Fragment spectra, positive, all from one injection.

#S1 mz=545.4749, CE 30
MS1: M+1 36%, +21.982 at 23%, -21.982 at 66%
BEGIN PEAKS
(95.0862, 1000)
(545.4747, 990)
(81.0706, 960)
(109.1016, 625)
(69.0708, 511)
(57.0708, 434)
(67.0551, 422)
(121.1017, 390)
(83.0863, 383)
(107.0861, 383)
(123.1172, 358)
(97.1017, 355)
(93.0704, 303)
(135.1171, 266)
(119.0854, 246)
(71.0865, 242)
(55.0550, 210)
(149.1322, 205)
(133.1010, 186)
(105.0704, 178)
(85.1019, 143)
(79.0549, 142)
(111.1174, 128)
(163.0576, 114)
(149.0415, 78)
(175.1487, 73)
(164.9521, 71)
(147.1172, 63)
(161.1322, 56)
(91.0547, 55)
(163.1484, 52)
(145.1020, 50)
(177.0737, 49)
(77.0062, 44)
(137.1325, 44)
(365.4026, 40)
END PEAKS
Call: Small ions: 163.1484 C12H19+, 147.1172 C11H15+, 135.1171 C10H15+, 123.1172 C9H15+, 121.1017 C9H13+, 119.0854 C9H11+, 111.1174 C8H15+, 109.1016 C8H13+, 107.0861 C8H11+, 105.0704 C8H9+, 97.1017 C7H13+, 95.0862 C7H11+, 93.0704 C7H9+, 91.0547 C7H7+, 85.1019 C6H13+, 83.0863 C6H11+, 81.0706 C6H9+, 79.0549 C6H7+, 69.0708 C5H9+, 67.0551 C5H7+, 55.0550 C4H7+. Ranked ion formulas (unconfirmed): C36H65OS+ 0.41. Retention time: 11.3 min.

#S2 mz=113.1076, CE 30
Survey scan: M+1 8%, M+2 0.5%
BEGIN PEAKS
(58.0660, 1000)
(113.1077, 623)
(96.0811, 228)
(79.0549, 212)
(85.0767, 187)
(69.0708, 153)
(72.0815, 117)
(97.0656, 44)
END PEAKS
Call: C6H13N2+; most likely C6H12N2 as [M+H]+. No structure assigned. Retention time: 11.3 min.
Peak formulas, by exact mass: 113.1077 C6H13N2+ (precursor) | 96.0811 C6H10N+ (NH3 lost) | 85.0767 C4H9N2+ (C2H4 lost) | 72.0815 C4H10N+ (C2H3N lost) | 69.0708 C5H9+ (CH4N2 lost) | 58.0660 C3H8N+ (C3H5N lost)

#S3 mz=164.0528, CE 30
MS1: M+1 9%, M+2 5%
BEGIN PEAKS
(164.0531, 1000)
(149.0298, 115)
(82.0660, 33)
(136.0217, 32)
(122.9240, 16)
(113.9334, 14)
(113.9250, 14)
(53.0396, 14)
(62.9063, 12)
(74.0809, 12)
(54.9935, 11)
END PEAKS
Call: C9H10NS+; most likely C9H9NS as [M+H]+. No structure assigned. Retention time: 11.3 min.
Peak formulas, by exact mass: 164.0531 C9H10NS+ (precursor) | 149.0298 C8H7NS+• | 136.0217 C7H6NS+ (C2H4 lost) | 82.0660 C5H8N+ (C4H2S lost) | 53.0396 C4H5+
Chance of each structure for C9H9NS [M+H]+: 2-ethyl-1,3-benzothiazole, CCc1nc2ccccc2s1: 27% | none of these: 73%

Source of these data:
Mass spectrometer: Thermo Q Exactive Orbitrap
Run type: pooled QC
Method: positive mode, reversed phase
Sample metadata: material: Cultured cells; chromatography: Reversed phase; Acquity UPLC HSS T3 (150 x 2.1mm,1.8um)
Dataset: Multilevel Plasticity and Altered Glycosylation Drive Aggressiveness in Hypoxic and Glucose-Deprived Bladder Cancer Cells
